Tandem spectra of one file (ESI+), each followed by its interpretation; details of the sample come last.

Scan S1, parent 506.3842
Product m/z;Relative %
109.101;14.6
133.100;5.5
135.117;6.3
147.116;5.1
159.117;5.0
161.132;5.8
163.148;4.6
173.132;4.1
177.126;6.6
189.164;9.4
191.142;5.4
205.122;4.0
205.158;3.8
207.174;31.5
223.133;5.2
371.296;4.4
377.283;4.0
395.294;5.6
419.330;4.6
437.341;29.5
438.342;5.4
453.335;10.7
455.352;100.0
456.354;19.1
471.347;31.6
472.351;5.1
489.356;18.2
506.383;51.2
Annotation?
C30H52NO5+; most likely C30H48O5 as [M+NH4]+. No structure assigned. Elutes at 6.2 min.

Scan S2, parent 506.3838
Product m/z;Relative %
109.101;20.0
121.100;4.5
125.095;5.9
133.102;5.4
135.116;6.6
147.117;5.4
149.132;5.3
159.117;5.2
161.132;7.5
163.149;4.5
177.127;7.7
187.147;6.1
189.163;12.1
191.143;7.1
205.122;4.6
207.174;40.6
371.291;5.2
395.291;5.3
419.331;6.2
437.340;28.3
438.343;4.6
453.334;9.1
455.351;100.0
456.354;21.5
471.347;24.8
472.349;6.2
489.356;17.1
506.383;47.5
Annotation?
C30H52NO5+; most likely C30H48O5 as [M+NH4]+. No structure assigned. Elutes at 6.2 min.

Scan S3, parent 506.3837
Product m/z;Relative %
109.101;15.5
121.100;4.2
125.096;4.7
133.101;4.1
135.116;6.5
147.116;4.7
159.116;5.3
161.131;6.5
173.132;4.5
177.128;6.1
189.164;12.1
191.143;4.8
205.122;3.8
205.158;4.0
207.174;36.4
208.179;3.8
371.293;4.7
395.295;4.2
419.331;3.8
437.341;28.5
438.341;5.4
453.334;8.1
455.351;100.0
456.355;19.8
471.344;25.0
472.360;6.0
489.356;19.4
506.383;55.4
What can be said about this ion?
C30H52NO5+; most likely C30H48O5 as [M+NH4]+. No structure assigned. Elutes at 6.2 min.

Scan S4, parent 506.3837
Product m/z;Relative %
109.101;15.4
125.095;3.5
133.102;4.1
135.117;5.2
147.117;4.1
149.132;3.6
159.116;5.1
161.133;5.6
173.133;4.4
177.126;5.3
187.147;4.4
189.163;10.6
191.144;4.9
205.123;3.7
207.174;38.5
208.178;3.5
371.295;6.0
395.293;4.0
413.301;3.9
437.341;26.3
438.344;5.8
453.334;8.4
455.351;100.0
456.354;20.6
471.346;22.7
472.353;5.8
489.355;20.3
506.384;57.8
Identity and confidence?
C30H52NO5+; most likely C30H48O5 as [M+NH4]+. No structure assigned. Elutes at 6.2 min.

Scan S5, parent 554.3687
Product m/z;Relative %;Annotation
91.055;41.1;C7H7+
93.072;36.0;
95.085;54.3;C7H11+
97.065;47.0;C6H9O+
105.070;64.8;C8H9+
107.083;88.2;
109.065;39.2;C7H9O+
109.101;64.7;C8H13+
119.083;68.8;C9H11+
121.101;61.1;
123.116;48.2;
125.096;47.8;C8H13O+
131.085;63.9;C10H11+
133.100;95.9;
143.085;41.2;C11H11+
145.098;81.2;
147.115;33.0;
149.095;45.2;C10H13O+
159.119;100.0;
161.130;54.9;
173.129;44.5;
175.148;50.7;
183.113;45.1;
211.144;35.3;
486.327;32.8;
513.357;48.9;
519.336;45.7;C30H47O7+ (H2O + NH3 lost)
554.364;69.8;precursor
What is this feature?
Ion formula C30H52NO8+; adduct and structure open. Confidence 0.99. Elutes at 6.2 min.

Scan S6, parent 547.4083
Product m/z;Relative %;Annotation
82.035;7.8;
95.048;7.5;C6H7O+
95.085;14.3;C7H11+
107.049;7.8;C7H7O+
109.099;11.1;
121.107;12.9;
131.086;7.4;C10H11+
133.083;10.5;
133.101;18.4;
135.081;13.8;C9H11O+
137.093;9.5;C4H13N2O3+
149.095;10.8;C10H13O+
151.072;7.9;C4H11N2O4+
171.110;9.2;
173.133;8.4;C13H17+
189.166;13.9;C14H21+
213.113;15.8;C11H17O4+
227.122;10.5;
231.104;7.6;
343.205;22.7;
357.226;17.7;
383.217;8.6;
401.213;8.2;
499.312;8.0;
513.334;20.0;
529.351;8.6;
530.349;16.6;
547.408;100.0;precursor
Annotation?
Ion formula C32H55N2O5+; adduct and structure open. This ion alone may not settle the call. Confidence 0.96. Elutes at 6.2 min.

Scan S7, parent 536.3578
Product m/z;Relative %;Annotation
95.086;24.3;C7H11+
105.071;26.5;C8H9+
107.086;26.8;C8H11+
109.065;18.3;C7H9O+
109.101;53.6;C8H13+
121.102;24.6;
123.117;25.7;
133.103;19.0;
145.101;21.6;C11H13+
147.116;34.4;
149.132;18.1;
159.118;21.8;
161.132;38.9;
165.127;19.5;C11H17O+
173.132;19.1;C13H17+
187.147;28.4;C14H19+
193.120;29.9;C12H17O2+
211.132;19.4;C12H19O3+
219.136;24.4;C14H19O2+
229.193;29.2;C17H25+
257.190;20.5;C18H25O+
275.199;100.0;C18H27O2+
309.205;27.6;C18H29O4+
451.320;23.7;
467.311;26.9;
485.323;25.2;
501.320;33.2;C30H45O6+ (H2O + NH3 lost)
536.356;28.5;precursor
Best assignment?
C30H50NO7+; most likely C30H46O7 as [M+NH4]+. No structure assigned. A better scan would help confirm this. Confidence 0.80. Elutes at 6.2 min.

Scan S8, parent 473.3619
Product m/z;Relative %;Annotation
109.102;6.7;C8H13+
119.086;4.2;C9H11+
121.101;6.1;
147.116;6.0;
149.131;4.1;
159.118;4.1;
161.131;10.2;
173.133;7.9;C13H17+
175.148;8.3;
179.142;4.6;C12H19O+
187.147;6.4;C14H19+
189.127;5.5;C13H17O+
189.165;7.0;C14H21+
201.162;4.1;C15H21+
203.143;5.2;C14H19O+
205.158;7.5;C14H21O+
221.154;11.6;C14H21O2+
223.170;5.8;C14H23O2+
287.198;10.3;C19H27O2+
397.311;6.5;C27H41O2+ (C3H8O2 lost)
421.344;6.9;
437.337;16.5;C30H45O2+ (2 H2O lost)
438.343;5.0;
439.357;17.6;
455.351;74.2;C30H47O3+ (H2O lost)
456.352;17.7;
457.328;39.6;C29H45O4+ (CH4 lost)
473.361;100.0;precursor
Identity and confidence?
C30H49O4+; most likely C30H48O4 as [M+H]+. No structure assigned. Confidence 0.82. Elutes at 6.2 min.

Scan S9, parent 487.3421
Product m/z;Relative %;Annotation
95.085;4.2;C7H11+
109.104;4.2;
121.102;12.3;
123.117;7.0;
133.100;3.6;
135.118;4.0;
147.116;3.5;
149.132;4.8;
159.117;3.6;
161.134;5.2;
163.113;4.1;C11H15O+
173.130;4.1;C13H17+
175.144;4.7;
187.148;3.7;C14H19+
189.162;5.6;C14H21+
221.151;3.4;C14H21O2+
393.276;3.9;C27H37O2+ (C3H10O3 lost)
435.324;10.5;
451.318;15.8;C30H43O3+ (2 H2O lost)
452.322;3.4;
452.330;3.3;
453.335;22.5;
455.314;12.8;C29H43O4+ (CH4O lost)
469.331;25.1;C30H45O4+ (H2O lost)
469.359;23.9;
470.336;23.5;
471.345;27.6;
487.345;100.0;precursor
Which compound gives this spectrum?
Best ion formula, uncertain: C30H47O5+. Confidence 0.81. Elutes at 6.2 min.

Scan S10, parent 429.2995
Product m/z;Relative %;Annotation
119.085;6.3;C9H11+
133.100;8.8;
135.118;10.2;
145.099;9.5;
147.116;10.8;
149.131;5.5;
159.117;6.7;
161.130;10.4;
163.146;6.6;
175.145;11.6;
185.137;6.4;
187.151;7.5;
189.168;7.0;
203.143;8.9;C14H19O+
217.155;7.9;
221.153;6.0;C14H21O2+
233.152;5.9;C15H21O2+
243.175;6.1;C17H23O+
249.151;5.5;C15H21O3+
289.179;34.4;C18H25O3+
393.277;10.3;C27H37O2+ (2 H2O lost)
395.298;5.4;
397.305;9.8;
411.288;35.2;C27H39O3+ (H2O lost)
412.286;7.6;
412.321;5.5;
413.302;81.0;
429.302;100.0;precursor
Best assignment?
Best ion formula, uncertain: C27H41O4+. A better scan would help confirm this. Confidence 0.82. Elutes at 6.3 min.

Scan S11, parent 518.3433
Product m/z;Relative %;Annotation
95.085;12.9;C7H11+
107.088;12.5;
109.098;17.9;
121.100;17.0;
145.099;13.9;C11H13+
147.116;16.2;
149.096;12.5;C10H13O+
149.132;14.6;
161.133;22.1;
167.105;19.8;C10H15O2+
173.129;12.8;
175.147;18.5;
187.108;12.6;
187.145;15.2;
208.144;17.2;
251.199;46.4;C16H27O2+
449.308;17.7;
465.301;31.0;C30H41O4+ (2 H2O + NH3 lost)
465.315;37.0;C27H45O6+ (C3H3N lost)
465.331;28.5;
467.311;30.6;
483.314;70.8;C30H43O5+ (H2O + NH3 lost)
483.390;15.3;
485.324;13.4;
501.322;100.0;C30H45O6+ (NH3 lost)
502.325;17.7;
502.359;15.2;
518.349;49.7;precursor
Which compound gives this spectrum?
Ion formula C30H48NO6+; adduct and structure open. A better scan would help confirm this. Confidence 0.91. Elutes at 6.3 min.

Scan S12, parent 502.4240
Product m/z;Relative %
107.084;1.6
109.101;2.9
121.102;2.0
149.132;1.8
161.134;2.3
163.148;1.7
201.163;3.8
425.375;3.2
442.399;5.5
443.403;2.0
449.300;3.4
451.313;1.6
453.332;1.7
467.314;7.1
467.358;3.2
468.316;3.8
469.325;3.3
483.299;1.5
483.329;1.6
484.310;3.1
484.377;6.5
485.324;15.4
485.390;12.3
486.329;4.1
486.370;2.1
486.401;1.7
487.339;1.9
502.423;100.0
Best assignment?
Best ion formula, uncertain: C32H56NO3+. This ion alone may not settle the call. Elutes at 6.3 min.

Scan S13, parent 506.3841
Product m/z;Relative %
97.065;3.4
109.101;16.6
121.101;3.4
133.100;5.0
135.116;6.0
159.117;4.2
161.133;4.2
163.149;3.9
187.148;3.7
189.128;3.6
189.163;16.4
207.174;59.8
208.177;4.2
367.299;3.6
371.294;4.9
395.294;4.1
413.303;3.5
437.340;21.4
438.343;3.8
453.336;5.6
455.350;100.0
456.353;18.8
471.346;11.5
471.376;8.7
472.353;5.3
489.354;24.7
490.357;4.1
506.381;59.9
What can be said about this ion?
C30H52NO5+; most likely C30H48O5 as [M+NH4]+. No structure assigned. Elutes at 6.3 min.

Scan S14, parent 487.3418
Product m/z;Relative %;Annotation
107.084;5.1;C8H11+
109.101;6.7;C8H13+
121.101;7.1;
123.115;4.8;
125.099;3.7;
135.116;4.5;
145.102;3.6;C11H13+
147.116;4.0;
159.116;5.4;
161.131;3.1;
173.133;4.5;C13H17+
175.147;4.9;
187.149;4.7;C14H19+
189.163;3.0;C14H21+
203.145;5.9;C14H19O+
221.154;8.2;C14H21O2+
371.256;6.1;C24H35O3+
429.304;5.0;C27H41O4+ (C3H6O lost)
433.305;3.2;C30H41O2+ (3 H2O lost)
435.321;5.3;
451.322;11.4;C30H43O3+ (2 H2O lost)
452.325;6.0;
453.336;19.9;
455.307;3.1;
469.331;24.2;C30H45O4+ (H2O lost)
470.334;16.6;
471.344;33.8;
487.341;100.0;precursor
Identity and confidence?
Ion formula C30H47O5+; adduct and structure open. Confidence 0.97. Elutes at 6.3 min.

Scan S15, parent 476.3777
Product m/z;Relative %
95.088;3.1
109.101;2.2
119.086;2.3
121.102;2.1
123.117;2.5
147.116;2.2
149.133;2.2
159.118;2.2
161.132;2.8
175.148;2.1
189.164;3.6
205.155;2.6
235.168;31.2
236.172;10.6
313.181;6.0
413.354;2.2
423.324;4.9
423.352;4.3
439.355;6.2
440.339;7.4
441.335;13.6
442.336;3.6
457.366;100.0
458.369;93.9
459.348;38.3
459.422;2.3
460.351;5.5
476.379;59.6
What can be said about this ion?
Precursor loses NH3 to 459.348, H2O to 458.369. No formula scored well. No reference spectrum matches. Elutes at 6.3 min.

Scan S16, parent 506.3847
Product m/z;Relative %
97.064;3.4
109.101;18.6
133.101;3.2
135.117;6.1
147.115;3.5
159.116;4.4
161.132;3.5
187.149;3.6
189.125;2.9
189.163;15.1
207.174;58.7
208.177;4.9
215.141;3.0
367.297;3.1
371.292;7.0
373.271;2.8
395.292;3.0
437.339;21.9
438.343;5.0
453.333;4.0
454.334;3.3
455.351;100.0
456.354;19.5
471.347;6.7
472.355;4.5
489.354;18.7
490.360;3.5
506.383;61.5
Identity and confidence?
C30H52NO5+; most likely C30H48O5 as [M+NH4]+. No structure assigned. Elutes at 6.4 min.

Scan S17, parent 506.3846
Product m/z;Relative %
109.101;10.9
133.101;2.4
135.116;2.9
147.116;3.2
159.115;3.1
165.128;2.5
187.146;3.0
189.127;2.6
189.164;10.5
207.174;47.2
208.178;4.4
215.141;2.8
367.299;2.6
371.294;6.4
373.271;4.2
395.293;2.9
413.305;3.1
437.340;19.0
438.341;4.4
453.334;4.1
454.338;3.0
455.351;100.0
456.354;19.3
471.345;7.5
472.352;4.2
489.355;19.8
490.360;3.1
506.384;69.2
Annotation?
C30H52NO5+; most likely C30H48O5 as [M+NH4]+. No structure assigned. Elutes at 6.4 min.

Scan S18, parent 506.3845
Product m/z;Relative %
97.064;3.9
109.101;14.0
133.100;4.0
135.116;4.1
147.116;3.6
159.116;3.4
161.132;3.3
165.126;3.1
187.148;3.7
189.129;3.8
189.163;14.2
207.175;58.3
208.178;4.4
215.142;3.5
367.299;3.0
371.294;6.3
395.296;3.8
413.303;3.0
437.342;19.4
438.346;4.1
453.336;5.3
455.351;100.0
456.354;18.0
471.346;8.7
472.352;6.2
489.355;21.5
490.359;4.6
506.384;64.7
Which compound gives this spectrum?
C30H52NO5+; most likely C30H48O5 as [M+NH4]+. No structure assigned. Elutes at 6.4 min.

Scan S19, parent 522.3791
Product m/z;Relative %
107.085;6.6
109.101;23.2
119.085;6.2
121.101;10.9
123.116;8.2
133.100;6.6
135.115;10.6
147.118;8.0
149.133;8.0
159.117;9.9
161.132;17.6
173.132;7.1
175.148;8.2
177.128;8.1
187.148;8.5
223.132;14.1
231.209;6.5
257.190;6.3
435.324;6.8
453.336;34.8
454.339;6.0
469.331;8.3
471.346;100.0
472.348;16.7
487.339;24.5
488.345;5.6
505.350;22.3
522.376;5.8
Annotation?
C30H52NO6+; most likely C30H48O6 as [M+NH4]+. No structure assigned. Elutes at 6.4 min.

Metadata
Source given for the study: eudicotyledons
MS platform: Maxis II q-TOF
Preparation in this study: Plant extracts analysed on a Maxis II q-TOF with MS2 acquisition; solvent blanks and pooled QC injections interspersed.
Data set: Various plant parts
